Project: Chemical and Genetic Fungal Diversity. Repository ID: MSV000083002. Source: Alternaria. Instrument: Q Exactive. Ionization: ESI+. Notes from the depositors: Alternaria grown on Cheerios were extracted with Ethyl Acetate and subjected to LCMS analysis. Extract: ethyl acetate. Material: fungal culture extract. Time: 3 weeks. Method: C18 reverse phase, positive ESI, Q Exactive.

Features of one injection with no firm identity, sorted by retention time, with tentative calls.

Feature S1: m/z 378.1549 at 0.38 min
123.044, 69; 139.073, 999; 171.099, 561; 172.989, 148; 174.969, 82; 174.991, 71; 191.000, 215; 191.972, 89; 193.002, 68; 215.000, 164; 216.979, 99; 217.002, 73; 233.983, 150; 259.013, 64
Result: Fragments with one fitting formula: 123.044 C7H7O2+.

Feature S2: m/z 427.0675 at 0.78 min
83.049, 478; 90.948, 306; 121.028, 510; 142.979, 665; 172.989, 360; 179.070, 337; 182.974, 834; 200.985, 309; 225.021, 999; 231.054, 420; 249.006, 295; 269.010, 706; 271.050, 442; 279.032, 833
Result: Reads as iron adduct ion (FeC15H21N3O8+). Estimated probability 0.61.

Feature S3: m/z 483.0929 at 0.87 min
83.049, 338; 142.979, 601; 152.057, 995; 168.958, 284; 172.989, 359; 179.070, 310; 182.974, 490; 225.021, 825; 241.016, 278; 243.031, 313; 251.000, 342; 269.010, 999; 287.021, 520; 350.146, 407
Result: Fragments with one fitting formula: 83.049 C5H7O+.

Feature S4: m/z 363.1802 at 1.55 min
81.070, 323 C6H9+; 83.049, 510 C5H7O+; 85.028, 310 C4H5O2+; 95.049, 440 C6H7O+; 101.060, 999 C5H9O2+; 105.070, 412 C8H9+; 107.085, 366 C8H11+; 117.070, 394 C9H9+; 119.086, 338 C9H11+; 123.044, 349 C7H7O2+; 135.081, 375 C9H11O+; 145.065, 378 C10H9O+; 163.075, 309 C10H11O2+; 199.112, 350 C14H15O+
Result: Ion C20H27O6+, likely [M+H]+ of C20H26O6; structure open. Estimated probability 0.84.

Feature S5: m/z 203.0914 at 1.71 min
62.060, 457; 79.054, 158 C6H7+; 93.070, 397 C7H9+; 97.065, 203 C6H9O+; 102.091, 185; 107.086, 265 C8H11+ (CH4O5 lost); 121.065, 999 C8H9O+ (CH6O4 lost); 125.060, 155 C7H9O2+ (C2H6O3 lost); 125.096, 158 C8H13O+ (CH2O4 lost); 139.075, 503 C8H11O2+ (CH2O2 + H2O lost); 144.081, 155; 149.060, 586 C9H9O2+ (3 H2O lost); 167.070, 247 C9H11O3+ (2 H2O lost); 167.107, 150
Result: Tentative composition C9H15O5+. Estimated probability 0.83.

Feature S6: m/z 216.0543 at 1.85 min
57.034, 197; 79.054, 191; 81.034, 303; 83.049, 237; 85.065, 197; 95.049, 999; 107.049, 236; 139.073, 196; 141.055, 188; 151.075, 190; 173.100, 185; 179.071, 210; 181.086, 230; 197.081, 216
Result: Fragments with one fitting formula: 141.055 C7H9O3+, 107.049 C7H7O+, 95.049 C6H7O+, 85.065 C5H9O+, 83.049 C5H7O+, 81.034 C5H5O+, 79.054 C6H7+, 57.034 C3H5O+.

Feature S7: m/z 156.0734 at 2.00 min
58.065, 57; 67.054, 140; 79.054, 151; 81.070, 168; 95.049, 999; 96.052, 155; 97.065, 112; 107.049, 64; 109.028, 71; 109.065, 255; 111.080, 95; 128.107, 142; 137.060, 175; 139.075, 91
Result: Ion C8H11O3+, likely [M+H]+ of C8H10O3; structure open. What was isolated is the M+1 isotope of that ion. Estimated probability 0.72.

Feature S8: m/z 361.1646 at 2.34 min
67.054, 149 C5H7+; 79.054, 135 C6H7+; 81.070, 152 C6H9+; 95.049, 233 C6H7O+; 105.070, 190 C8H9+; 116.107, 999; 119.049, 321 C8H7O+; 119.085, 167 C9H11+; 123.080, 160 C8H11O+; 123.117, 261 C9H15+; 137.096, 269 C9H13O+; 147.080, 142 C10H11O+; 161.060, 205 C10H9O2+; 179.070, 156 C10H11O3+
Result: Tentative composition C20H25O6+. This scan alone may not settle the call. Estimated probability 0.80.
Ranked candidates for C10H12O3 [2M+H]+: Viridepyronone, CC(=O)CCCc1cccc(=O)o1 (0.07) | none of these (0.93)

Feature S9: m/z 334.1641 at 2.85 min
100.076, 106 C5H10NO+; 121.065, 999 C8H9O+; 139.073, 84; 142.030, 59; 150.091, 55 C9H12NO+; 153.088, 52; 165.024, 52; 215.031, 167; 220.133, 345 C13H18NO2+; 270.042, 85; 288.052, 90; 293.058, 112; 316.117, 53; 334.164, 484 precursor
Result: Tentative composition C18H24NO5+. Estimated probability 0.61.

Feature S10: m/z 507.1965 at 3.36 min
84.044, 297 C4H6NO+; 136.076, 147 C8H10NO+; 147.044, 169 C9H7O2+; 205.081, 126 C7H13N2O5+; 249.107, 390 C9H17N2O6+; 290.138, 160 C16H20NO4+; 293.133, 580; 332.149, 999 C18H22NO5+; 382.137, 229 C17H22N2O8+•; 443.182, 162 C23H27N2O7+ (CH2O2 + H2O lost); 447.176, 124 C22H27N2O8+ (C2H4O2 lost); 465.186, 200 C22H29N2O9+ (C2H2O lost); 489.186, 403 C24H29N2O9+ (H2O lost); 507.195, 241 precursor
Result: Tentative composition C24H31N2O10+. Estimated probability 0.59.

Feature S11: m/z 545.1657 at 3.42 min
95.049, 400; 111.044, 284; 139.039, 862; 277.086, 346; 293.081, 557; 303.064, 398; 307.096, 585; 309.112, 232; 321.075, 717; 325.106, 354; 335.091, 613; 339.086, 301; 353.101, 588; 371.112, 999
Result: Fragments with one fitting formula: 139.039 C7H7O3+, 111.044 C6H7O2+, 95.049 C6H7O+.

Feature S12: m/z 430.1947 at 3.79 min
70.065, 142 C4H8N+; 86.096, 161 C5H12N+; 116.071, 147 C5H10NO2+; 172.076, 149 C11H10NO+; 182.079, 117 C7H13NNaO3+; 188.069, 150 C9H11NNaO2+; 216.123, 135 C10H18NO4+; 217.097, 114 C12H13N2O2+; 283.142, 200 C15H20N2NaO2+; 287.102, 160 C15H15N2O4+; 311.136, 76 C16H20N2NaO3+; 329.147, 622 C16H22N2NaO4+; 368.194, 129 C19H27N3NaO3+ (CH2O3 lost); 430.196, 999 precursor
Result: Ion C20H29N3NaO6+, likely [M+Na]+ of C20H29N3O6; structure open. Another ion of the same compound would help confirm this. Estimated probability 0.88.

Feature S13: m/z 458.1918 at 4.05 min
86.096, 320 C5H12N+; 123.080, 665 C8H11O+; 130.065, 426 C9H8N+; 144.081, 694 C10H10N+; 170.060, 226 C11H8NO+; 203.082, 167 C11H11N2O2+; 211.071, 187 C9H11N2O4+; 239.066, 149 C10H11N2O5+; 244.154, 191 C12H22NO4+; 245.092, 999 C13H13N2O3+; 327.118, 619 C14H19N2O7+; 355.163, 307 C17H25NO7+•; 423.253, 305; 441.262, 188
Result: Tentative composition C23H28N3O7+. Estimated probability 0.83.

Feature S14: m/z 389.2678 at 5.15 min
67.054, 158 C5H7+; 69.034, 151 C4H5O+; 81.070, 358 C6H9+; 93.070, 174 C7H9+; 95.085, 303 C7H11+; 107.086, 184 C8H11+; 109.101, 231 C8H13+; 121.101, 195 C9H13+; 135.044, 188 C8H7O2+; 135.117, 163 C10H15+; 153.054, 244 C8H9O3+; 211.060, 999; 357.096, 354; 371.256, 175
Result: The ion is C24H37O4+. Estimated probability 0.99.
Ranked candidates for C24H38O5 [M+H-H2O]+: C=CCCC=CC=CCCCCCCC1CCC(C2CCC(CC(=O)O)OO2)O1 (0.13) | none of these (0.87)

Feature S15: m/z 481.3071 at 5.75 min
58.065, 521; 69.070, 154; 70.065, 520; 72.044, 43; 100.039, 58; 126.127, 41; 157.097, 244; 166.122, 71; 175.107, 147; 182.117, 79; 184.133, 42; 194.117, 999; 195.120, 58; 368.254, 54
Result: Formula candidates: C29H41N2O4+, score 0.10. Fragments with one fitting formula: 166.122 C10H16NO+, 157.097 C7H13N2O2+, 100.039 C4H6NO2+, 70.065 C4H8N+, 69.070 C5H9+, 58.065 C3H8N+. Commonly read as 70.065 (proline immonium), though other structures fit.

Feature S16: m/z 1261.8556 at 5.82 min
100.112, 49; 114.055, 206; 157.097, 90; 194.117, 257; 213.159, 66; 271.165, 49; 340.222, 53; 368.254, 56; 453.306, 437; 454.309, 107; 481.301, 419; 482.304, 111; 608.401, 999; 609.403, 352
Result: Fragments with one fitting formula: 157.097 C7H13N2O2+, 114.055 C5H8NO2+.

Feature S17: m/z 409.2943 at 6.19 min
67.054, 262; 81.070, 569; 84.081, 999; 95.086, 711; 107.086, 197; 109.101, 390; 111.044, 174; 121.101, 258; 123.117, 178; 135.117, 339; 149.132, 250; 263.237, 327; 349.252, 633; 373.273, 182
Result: Losses from the precursor: 2 H2O to 373.273, C6H10O4 to 263.237. Fragments with one fitting formula: 149.132 C11H17+, 135.117 C10H15+, 123.117 C9H15+, 121.101 C9H13+, 111.044 C6H7O2+, 109.101 C8H13+, 107.086 C8H11+, 95.086 C7H11+, 84.081 C5H10N+, 81.070 C6H9+, 67.054 C5H7+. Commonly read as 84.081 (lysine or pipecolate immonium), though other structures fit.

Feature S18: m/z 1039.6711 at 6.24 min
86.096, 130 C5H12N+; 104.107, 844 C5H14NO+; 125.000, 49 C2H6O4P+; 184.073, 999 C5H15NO4P+; 502.329, 90 C26H49NO6P+; 520.339, 500; 521.342, 58; 1039.671, 35 precursor
Result: Tentative composition C52H101N2O14P2+. Likely class: Glycerophospholipids. Estimated probability 0.84.

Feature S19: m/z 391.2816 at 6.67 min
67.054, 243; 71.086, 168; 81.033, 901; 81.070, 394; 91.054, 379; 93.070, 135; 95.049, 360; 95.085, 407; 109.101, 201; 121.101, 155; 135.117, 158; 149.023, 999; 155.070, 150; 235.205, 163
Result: Formula candidates: C22H40NaO4+, score 0.11. Fragments with one fitting formula: 155.070 C8H11O3+, 135.117 C10H15+, 121.101 C9H13+, 109.101 C8H13+, 95.085 C7H11+, 95.049 C6H7O+, 93.070 C7H9+, 91.054 C7H7+, 81.070 C6H9+, 81.033 C5H5O+, 71.086 C5H11+, 67.054 C5H7+. Commonly read as 91.054 (benzyl or tropylium), though other structures fit.

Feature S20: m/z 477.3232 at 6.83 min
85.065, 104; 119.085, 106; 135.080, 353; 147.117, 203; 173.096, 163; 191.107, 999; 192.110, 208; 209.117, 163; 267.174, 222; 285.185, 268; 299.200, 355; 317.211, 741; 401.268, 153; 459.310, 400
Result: Fragments with one fitting formula: 147.117 C11H15+, 135.080 C9H11O+, 119.085 C9H11+, 85.065 C5H9O+.

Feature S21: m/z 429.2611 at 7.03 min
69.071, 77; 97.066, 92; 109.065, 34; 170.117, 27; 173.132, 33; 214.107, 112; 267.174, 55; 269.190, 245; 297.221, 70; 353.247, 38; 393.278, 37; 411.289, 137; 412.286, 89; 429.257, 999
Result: Fragments with one fitting formula: 173.132 C13H17+, 170.117 C9H16NO2+, 109.065 C7H9O+.

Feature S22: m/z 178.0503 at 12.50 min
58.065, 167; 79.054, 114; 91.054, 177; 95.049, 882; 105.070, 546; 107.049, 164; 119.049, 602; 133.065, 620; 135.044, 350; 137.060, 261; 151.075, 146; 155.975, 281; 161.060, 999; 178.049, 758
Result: Tentative composition C9H8NO3+. The call may need more than this one scan.
